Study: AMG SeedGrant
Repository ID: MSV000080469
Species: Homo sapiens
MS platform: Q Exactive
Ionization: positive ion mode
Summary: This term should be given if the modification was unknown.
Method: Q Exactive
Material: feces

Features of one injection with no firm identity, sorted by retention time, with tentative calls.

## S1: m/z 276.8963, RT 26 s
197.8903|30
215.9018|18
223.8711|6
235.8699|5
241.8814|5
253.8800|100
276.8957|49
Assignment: Likely inorganic or metal-containing ion. (p = 0.80)

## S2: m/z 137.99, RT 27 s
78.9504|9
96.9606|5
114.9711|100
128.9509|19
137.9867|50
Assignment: Likely inorganic or metal-containing ion. (p = 0.80)

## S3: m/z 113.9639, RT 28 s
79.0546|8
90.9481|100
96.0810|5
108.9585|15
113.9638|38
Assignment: Likely inorganic or metal-containing ion. A better scan would help confirm this. (p = 0.69)

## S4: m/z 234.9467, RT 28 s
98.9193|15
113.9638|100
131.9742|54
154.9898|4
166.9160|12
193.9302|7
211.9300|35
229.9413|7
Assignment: Likely inorganic or metal-containing ion. (p = 0.80)

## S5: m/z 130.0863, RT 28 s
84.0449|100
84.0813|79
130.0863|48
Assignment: By mass alone: 84.0813 C5H10N+, 84.0449 C4H6NO+. Often a marker: 84.0813 (lysine or pipecolate immonium), 84.0449 (glutamate or glutamine fragment); isomers are possible.

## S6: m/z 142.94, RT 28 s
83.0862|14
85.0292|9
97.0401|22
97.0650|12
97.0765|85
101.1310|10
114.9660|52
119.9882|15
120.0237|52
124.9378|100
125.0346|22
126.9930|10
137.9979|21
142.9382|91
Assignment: Likely inorganic or metal-containing ion. A better scan would help confirm this. (p = 0.78)

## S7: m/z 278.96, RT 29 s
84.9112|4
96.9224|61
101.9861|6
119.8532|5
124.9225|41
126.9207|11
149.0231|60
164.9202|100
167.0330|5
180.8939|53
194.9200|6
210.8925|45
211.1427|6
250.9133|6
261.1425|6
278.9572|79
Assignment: Likely inorganic or metal-containing ion. (p = 0.65)

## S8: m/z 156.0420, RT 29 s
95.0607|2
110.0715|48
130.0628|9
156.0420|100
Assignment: No confident match or formula.

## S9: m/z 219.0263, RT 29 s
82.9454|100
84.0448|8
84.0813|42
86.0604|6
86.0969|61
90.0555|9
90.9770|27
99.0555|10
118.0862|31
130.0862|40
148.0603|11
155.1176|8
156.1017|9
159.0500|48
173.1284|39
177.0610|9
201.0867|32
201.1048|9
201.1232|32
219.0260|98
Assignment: By mass alone: 99.0555 C4H7N2O+, 86.0604 C4H8NO+, 84.0448 C4H6NO+.

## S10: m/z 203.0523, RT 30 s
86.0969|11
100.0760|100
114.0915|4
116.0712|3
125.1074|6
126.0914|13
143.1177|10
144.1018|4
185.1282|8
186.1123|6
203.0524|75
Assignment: Unknown.

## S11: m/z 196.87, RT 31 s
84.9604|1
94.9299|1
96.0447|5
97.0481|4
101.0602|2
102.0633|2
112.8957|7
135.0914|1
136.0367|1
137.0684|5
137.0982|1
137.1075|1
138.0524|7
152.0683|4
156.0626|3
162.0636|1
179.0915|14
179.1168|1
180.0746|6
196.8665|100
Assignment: Not annotated.

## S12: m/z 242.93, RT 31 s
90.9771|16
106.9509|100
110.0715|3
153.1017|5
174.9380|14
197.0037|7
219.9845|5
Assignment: Likely inorganic or metal-containing ion. (p = 0.80)

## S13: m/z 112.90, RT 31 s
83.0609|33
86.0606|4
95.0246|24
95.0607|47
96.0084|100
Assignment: Not annotated.

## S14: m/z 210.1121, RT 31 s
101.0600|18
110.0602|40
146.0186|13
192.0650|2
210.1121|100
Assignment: By mass alone: 110.0602 C6H8NO+, 101.0600 C5H9O2+.

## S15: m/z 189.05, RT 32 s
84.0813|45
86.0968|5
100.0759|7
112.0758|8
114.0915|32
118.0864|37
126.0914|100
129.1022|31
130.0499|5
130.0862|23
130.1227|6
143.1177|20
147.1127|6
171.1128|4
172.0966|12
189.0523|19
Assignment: By mass alone: 130.0499 C5H8NO3+.

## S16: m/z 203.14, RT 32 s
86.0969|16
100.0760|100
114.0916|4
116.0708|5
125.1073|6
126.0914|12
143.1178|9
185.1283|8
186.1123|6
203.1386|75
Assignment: By mass alone: 143.1178 C7H15N2O+, 126.0914 C7H12NO+, 125.1073 C7H13N2+, 116.0708 C5H10NO2+, 100.0760 C5H10NO+, 86.0969 C5H12N+. Often a marker: 86.0969 (leucine or isoleucine immonium); isomers are possible.
